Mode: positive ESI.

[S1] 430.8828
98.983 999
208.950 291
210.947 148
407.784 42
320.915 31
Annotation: Likely inorganic or metal-containing ion. Retention time: 0.0 min.

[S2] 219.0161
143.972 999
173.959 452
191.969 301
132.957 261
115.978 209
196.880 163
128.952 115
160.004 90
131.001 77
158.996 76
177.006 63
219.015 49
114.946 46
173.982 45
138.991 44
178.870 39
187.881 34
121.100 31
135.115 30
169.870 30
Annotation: Likely inorganic or metal-containing ion. Retention time: 0.1 min.

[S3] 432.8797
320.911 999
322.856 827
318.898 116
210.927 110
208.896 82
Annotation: Likely inorganic or metal-containing ion. Retention time: 0.1 min.

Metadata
Sample origin: Homo sapiens
Mass spectrometer: LTQ Orbitrap Velos
Study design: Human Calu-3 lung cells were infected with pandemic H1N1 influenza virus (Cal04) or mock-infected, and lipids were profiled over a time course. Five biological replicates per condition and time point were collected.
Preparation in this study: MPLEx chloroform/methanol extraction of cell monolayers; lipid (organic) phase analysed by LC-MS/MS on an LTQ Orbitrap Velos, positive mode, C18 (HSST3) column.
Strain: Calu-3
Time: 7 h
Material: cultured lung cells, lipid extract
Extract: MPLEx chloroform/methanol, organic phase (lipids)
Treatment: pandemic H1N1 influenza virus (Cal04)
Method: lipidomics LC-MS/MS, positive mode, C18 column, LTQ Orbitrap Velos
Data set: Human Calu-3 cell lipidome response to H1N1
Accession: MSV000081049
